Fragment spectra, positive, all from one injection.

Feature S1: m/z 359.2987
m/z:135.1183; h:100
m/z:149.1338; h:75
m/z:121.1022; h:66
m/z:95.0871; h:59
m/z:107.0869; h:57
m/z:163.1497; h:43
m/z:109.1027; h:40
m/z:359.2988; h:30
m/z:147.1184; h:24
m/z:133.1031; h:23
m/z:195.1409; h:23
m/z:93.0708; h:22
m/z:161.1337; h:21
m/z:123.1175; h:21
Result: [M+H-H2O]+ of C24H40O3; best candidate, uncertain: Lithocholic acid, CC(CCC(=O)O)C1CCC2C3CCC4CC(O)CCC4(C)C3CCC12C. Class: Steroids and steroid derivatives. Retention 7.5 min.
Peaks:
m/z 93.0708 C7H9+
m/z 95.0871 C7H11+
m/z 107.0869 C8H11+
m/z 109.1027 C8H13+
m/z 121.1022 C9H13+
m/z 123.1175 C9H15+
m/z 133.1031 C10H13+
m/z 135.1183 C10H15+
m/z 147.1184 C11H15+
m/z 149.1338 C11H17+
m/z 161.1337 C12H17+ (C12H22O2 lost)
m/z 163.1497 C12H19+ (C12H20O2 lost)
m/z 359.2988 C24H39O2+ precursor
Structure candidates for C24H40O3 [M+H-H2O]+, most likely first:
Lithocholic acid, CC(CCC(=O)O)C1CCC2C3CCC4CC(O)CCC4(C)C3CCC12C (0.60)
CC(CCC(=O)O)C1CCC2C3CCC4CCCC(O)C4(C)C3CCC12C (0.04)
7alpha-Hydroxy-5beta-cholan-24-oic Acid, CC(CCC(=O)O)C1CCC2C3C(O)CC4CCCCC4(C)C3CCC12C (0.03)
something else (0.33)

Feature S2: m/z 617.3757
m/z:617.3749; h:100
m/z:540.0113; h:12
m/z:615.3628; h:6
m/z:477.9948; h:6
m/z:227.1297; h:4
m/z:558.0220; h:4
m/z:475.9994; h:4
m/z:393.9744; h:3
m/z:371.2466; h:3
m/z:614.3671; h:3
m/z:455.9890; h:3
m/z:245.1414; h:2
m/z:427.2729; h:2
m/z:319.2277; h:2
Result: No formula scored well. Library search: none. Retention 7.5 min.

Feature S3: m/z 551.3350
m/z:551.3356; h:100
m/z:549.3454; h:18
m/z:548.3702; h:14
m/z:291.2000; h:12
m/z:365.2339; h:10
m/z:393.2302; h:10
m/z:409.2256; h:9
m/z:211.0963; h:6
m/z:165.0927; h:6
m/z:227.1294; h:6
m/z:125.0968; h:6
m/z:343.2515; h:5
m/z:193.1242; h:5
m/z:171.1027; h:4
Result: Tentative composition C34H47O6+. This spectrum alone may not be enough to confirm it. Retention 7.5 min.
Peaks:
m/z 165.0927 C10H13O2+
m/z 171.1027 C9H15O3+
m/z 193.1242 C12H17O2+
m/z 211.0963 C11H15O4+
m/z 227.1294 C12H19O4+
m/z 343.2515 C19H35O5+
m/z 365.2339 C21H33O5+ (C13H14O lost)
m/z 393.2302 C22H33O6+ (C12H14 lost)
m/z 551.3356 C34H47O6+ precursor

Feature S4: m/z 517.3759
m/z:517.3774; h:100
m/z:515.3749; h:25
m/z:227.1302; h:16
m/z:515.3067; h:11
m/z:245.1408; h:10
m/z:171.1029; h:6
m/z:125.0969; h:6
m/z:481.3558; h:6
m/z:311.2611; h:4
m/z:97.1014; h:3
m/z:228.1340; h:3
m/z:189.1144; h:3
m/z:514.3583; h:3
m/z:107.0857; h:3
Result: Neutral losses: 2 H2O to 481.3558. Fragments with one fitting formula: 97.1014 C7H13+. No formula scored well. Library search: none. Retention 7.6 min.

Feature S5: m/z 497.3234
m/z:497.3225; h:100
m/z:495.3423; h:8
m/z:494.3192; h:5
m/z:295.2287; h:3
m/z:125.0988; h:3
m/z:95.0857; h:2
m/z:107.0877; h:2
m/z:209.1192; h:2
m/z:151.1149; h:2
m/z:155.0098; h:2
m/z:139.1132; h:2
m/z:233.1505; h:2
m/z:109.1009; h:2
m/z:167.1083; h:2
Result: No formula scored well. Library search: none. Retention 7.9 min.

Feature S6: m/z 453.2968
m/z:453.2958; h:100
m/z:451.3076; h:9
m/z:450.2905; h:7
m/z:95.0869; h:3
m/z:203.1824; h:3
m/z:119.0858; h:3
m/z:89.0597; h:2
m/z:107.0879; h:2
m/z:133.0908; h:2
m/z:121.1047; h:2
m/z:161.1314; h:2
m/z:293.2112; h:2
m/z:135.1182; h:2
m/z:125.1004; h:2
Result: Fragments with one fitting formula: 135.1182 C10H15+, 95.0869 C7H11+, 89.0597 C4H9O2+. Often a marker: 89.0597 (polyethylene glycol unit); isomers are possible. No formula scored well. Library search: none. Retention 7.9 min.

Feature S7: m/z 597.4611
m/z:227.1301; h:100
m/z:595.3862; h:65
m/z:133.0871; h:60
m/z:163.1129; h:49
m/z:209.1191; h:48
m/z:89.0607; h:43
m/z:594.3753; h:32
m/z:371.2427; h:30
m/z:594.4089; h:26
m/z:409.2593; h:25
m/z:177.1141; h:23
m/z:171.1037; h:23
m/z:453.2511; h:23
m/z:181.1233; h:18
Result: Tentative composition C31H65O10+. This spectrum alone may not be enough to confirm it. Retention 8.0 min.
Peaks:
m/z 89.0607 C4H9O2+
m/z 133.0871 C6H13O3+
m/z 163.1129 C11H15O+
m/z 171.1037 C9H15O3+
m/z 177.1141 C8H17O4+
m/z 181.1233 C11H17O2+
m/z 209.1191 C12H17O3+
m/z 227.1301 C12H19O4+
Structure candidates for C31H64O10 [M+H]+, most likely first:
CCCCOC(C)COC(C)COC(C)COC(C)COC(C)COC(C)COC(C)COC(C)COC(C)CO (0.10)
CCCCOCC(C)OCC(C)OCC(C)OCC(C)OCC(C)OCC(C)OCC(C)OCC(C)OCC(C)O (0.10)
something else (0.80)

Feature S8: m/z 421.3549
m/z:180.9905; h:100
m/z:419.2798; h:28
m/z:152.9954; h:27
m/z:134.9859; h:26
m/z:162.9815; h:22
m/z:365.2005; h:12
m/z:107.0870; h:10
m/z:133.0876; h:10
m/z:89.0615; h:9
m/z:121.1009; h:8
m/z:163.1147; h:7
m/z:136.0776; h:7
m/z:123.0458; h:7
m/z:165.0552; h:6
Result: Tentative composition C23H49O6+. Much of the strong signal is not assigned to this ion. Retention 8.1 min.

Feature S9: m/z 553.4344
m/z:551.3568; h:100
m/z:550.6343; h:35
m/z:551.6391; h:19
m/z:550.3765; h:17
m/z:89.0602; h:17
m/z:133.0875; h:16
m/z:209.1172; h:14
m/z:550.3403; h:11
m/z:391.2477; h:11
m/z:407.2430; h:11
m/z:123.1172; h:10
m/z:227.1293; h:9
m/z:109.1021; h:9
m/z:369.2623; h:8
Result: Fragments with one fitting formula: 123.1172 C9H15+, 109.1021 C8H13+, 89.0602 C4H9O2+. Often a marker: 89.0602 (polyethylene glycol unit); isomers are possible. No formula scored well. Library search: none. Retention 8.1 min.

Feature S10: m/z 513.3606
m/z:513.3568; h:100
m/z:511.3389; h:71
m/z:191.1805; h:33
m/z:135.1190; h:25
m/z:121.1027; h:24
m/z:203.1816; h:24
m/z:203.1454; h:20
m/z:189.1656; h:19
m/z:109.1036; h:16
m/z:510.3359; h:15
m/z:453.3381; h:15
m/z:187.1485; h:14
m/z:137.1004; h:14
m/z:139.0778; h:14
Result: Neutral losses: C2H4O2 to 453.3381. Fragments with one fitting formula: 121.1027 C9H13+. No formula scored well. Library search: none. Retention 8.1 min.

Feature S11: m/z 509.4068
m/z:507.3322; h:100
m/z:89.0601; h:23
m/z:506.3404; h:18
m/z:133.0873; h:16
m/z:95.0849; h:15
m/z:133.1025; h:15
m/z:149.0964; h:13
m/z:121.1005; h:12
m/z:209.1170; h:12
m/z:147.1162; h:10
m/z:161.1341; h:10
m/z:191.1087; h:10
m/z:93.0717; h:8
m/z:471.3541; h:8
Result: Fragments with one fitting formula: 161.1341 C12H17+, 133.1025 C10H13+, 93.0717 C7H9+, 89.0601 C4H9O2+. Often a marker: 89.0601 (polyethylene glycol unit); isomers are possible. No formula scored well. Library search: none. Retention 8.2 min.

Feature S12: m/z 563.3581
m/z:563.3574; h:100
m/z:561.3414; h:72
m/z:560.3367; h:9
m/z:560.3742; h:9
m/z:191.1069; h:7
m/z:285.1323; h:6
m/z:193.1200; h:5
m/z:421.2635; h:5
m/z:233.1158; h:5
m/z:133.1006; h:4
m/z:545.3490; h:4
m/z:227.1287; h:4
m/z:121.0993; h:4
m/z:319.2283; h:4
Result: Formula candidates: C27H51N2O10+ (86% of fragment height); C30H52NaO8+ (90% of fragment height). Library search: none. Retention 8.2 min.

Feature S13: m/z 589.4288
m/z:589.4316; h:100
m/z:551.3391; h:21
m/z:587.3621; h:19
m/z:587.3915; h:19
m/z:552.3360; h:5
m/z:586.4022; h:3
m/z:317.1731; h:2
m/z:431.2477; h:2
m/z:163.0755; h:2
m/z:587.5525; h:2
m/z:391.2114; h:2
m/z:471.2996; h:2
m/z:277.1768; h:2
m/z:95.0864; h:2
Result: Fragments with one fitting formula: 95.0864 C7H11+. No formula scored well. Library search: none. Retention 8.2 min.

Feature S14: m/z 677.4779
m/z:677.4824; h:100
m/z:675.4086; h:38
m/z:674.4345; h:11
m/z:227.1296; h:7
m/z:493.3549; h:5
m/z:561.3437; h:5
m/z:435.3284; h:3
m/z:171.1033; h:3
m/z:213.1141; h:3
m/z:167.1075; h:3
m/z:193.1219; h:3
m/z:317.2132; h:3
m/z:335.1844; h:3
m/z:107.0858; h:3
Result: No formula scored well. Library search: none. Retention 8.2 min.

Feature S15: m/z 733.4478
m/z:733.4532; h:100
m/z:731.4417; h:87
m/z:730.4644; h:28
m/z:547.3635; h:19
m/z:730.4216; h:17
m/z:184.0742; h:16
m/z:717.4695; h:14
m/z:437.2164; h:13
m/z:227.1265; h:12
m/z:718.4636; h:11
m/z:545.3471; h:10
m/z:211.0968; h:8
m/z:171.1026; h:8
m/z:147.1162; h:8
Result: No formula scored well. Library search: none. Retention 8.3 min.

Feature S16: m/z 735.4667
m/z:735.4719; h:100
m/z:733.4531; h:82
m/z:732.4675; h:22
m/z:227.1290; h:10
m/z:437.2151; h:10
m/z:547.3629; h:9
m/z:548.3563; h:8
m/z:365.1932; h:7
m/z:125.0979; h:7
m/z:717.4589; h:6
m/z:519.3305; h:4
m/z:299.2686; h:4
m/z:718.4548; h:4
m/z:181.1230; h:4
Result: Formula candidates: C36H67N2O13+ (84% of fragment height). Top candidate: [M+H]+ of C36H66N2O13. Assuming C36H67N2O13+: assigned ions: 717.4589 C36H65N2O12+, 547.3629 C27H51N2O9+, 519.3305 C25H47N2O9+, 437.2151 C18H33N2O10+, 299.2686 C17H35N2O2+, 227.1290 C12H19O4+, 181.1230 C11H17O2+. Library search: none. Retention 8.4 min.

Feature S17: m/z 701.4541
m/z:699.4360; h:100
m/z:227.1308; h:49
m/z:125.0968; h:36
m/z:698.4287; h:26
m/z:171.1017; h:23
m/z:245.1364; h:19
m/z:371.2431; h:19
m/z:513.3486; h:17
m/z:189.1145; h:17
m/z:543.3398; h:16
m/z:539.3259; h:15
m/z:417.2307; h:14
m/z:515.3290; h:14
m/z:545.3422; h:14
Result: No formula scored well. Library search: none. Retention 8.4 min.

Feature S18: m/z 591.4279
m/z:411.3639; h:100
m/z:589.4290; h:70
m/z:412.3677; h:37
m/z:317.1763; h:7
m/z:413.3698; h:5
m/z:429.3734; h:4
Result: Tentative composition C35H59O7+. Retention 8.5 min.

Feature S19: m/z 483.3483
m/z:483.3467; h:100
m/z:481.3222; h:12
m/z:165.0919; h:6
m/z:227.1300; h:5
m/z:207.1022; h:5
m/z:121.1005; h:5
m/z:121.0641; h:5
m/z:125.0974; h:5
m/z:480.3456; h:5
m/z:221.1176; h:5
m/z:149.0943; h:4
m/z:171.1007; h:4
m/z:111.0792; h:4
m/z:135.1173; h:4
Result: Fragments with one fitting formula: 135.1173 C10H15+. No formula scored well. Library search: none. Retention 8.5 min.

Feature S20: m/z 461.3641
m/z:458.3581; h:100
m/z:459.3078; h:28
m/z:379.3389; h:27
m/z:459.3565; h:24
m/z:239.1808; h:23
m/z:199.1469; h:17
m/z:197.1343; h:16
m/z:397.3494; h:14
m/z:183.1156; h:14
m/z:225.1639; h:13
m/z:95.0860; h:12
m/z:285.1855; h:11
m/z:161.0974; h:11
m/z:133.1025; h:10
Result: Tentative composition C29H49O4+. Retention 8.5 min.

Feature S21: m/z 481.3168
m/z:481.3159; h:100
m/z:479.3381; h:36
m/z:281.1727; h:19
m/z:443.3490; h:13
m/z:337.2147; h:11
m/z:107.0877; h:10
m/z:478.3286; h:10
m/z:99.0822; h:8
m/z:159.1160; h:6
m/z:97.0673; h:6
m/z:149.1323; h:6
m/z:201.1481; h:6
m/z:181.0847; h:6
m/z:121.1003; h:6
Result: Fragments with one fitting formula: 99.0822 C6H11O+. No formula scored well. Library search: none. Retention 8.7 min.

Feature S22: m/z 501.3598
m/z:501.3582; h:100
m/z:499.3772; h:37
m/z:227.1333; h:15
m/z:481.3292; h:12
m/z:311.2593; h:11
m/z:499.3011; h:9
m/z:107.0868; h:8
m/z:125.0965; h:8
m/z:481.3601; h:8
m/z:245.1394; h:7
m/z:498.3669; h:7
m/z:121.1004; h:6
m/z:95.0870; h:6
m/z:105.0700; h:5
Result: Fragments with one fitting formula: 107.0868 C8H11+, 95.0870 C7H11+. No formula scored well. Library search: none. Retention 8.7 min.

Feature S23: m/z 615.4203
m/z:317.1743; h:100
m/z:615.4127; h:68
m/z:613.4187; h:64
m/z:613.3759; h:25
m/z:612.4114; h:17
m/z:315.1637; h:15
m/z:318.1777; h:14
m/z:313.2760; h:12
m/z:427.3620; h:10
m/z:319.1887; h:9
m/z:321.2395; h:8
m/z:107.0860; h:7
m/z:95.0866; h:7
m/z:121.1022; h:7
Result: Fragments with one fitting formula: 121.1022 C9H13+, 107.0860 C8H11+, 95.0866 C7H11+. No formula scored well. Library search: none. Retention 8.8 min.

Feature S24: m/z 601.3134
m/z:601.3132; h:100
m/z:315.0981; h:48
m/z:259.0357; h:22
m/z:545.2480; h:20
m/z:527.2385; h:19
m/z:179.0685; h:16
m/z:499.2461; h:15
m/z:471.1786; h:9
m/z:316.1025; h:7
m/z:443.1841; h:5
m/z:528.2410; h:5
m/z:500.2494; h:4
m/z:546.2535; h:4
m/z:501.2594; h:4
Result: Ion C28H51NaO10P+, likely [M+Na]+ of C28H51O10P; structure open. Retention 8.8 min.
Peaks:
m/z 179.0685 C8H12NaO3+
m/z 443.1841 C19H33NaO8P+ (C9H18O2 lost)
m/z 471.1786 C20H33NaO9P+ (C8H18O lost)
m/z 527.2385 C24H41NaO9P+ (C4H10O lost)
m/z 545.2480 C24H43NaO10P+ (C4H8 lost)
m/z 601.3132 C28H51NaO10P+ precursor

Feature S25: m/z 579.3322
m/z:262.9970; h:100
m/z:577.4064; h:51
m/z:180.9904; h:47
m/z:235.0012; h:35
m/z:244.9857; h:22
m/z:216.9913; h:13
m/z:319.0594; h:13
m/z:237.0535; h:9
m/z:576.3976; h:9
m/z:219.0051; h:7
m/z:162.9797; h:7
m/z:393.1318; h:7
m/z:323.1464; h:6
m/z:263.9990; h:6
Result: Tentative composition C28H52O10P+. Retention 8.8 min.
Peaks:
m/z 162.9797 C4H4O5P+
m/z 180.9904 C4H6O6P+
m/z 216.9913 C7H6O6P+
m/z 219.0051 C7H8O6P+
m/z 235.0012 C7H8O7P+
m/z 244.9857 C8H6O7P+
m/z 393.1318 C16H26O9P+ (C12H26O lost)

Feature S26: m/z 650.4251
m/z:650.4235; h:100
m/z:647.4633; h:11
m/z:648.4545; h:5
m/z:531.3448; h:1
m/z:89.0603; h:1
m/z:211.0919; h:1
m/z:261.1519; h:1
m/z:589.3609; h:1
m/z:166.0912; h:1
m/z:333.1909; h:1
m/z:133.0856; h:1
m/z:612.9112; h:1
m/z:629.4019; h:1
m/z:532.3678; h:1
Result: Fragments with one fitting formula: 89.0603 C4H9O2+. No formula scored well. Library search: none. Retention 8.9 min.

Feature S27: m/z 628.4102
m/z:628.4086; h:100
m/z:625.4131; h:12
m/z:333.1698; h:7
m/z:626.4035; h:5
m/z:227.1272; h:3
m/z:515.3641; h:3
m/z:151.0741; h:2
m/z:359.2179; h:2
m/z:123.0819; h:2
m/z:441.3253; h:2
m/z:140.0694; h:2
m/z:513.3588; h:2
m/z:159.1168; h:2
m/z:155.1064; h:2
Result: Fragments with one fitting formula: 123.0819 C8H11O+. No formula scored well. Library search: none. Retention 9.0 min.

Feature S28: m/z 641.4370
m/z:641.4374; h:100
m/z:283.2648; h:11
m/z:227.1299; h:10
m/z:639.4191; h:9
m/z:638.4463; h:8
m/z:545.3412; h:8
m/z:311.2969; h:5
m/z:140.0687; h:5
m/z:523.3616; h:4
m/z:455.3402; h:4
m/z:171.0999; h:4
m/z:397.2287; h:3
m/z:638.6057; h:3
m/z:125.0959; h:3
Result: No formula scored well. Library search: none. Retention 9.2 min.

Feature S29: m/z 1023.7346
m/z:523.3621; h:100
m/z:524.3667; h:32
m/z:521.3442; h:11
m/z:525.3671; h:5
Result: Tentative composition C56H104NaO14+. Much of the strong signal is not assigned to this ion. Retention 9.2 min.

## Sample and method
Source: Homo sapiens
MS platform: maXis
Preparation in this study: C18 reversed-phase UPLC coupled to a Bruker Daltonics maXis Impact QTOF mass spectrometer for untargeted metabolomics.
Method: C18 RP-UPLC, Bruker maXis Impact
Study: ONR Fecal match - ONR Plasma match
